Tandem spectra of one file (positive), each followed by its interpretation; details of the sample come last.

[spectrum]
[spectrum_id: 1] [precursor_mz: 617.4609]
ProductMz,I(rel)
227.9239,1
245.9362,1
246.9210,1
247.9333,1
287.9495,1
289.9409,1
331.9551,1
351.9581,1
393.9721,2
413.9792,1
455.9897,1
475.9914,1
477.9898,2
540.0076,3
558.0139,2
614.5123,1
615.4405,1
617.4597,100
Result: Composition C32H66NaO9+; not identified further. Another ion of the same compound would help confirm this. tR 7.7 min.

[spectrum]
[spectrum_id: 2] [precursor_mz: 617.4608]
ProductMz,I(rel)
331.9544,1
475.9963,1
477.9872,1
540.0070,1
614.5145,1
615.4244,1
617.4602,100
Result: Tentative composition C32H66NaO9+. Another ion of the same compound would help confirm this. tR 7.7 min.

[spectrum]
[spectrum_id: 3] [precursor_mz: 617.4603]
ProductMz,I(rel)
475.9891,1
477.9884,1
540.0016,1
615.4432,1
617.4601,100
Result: Tentative composition C32H66NaO9+. Another ion of the same compound would help confirm this. tR 7.7 min.
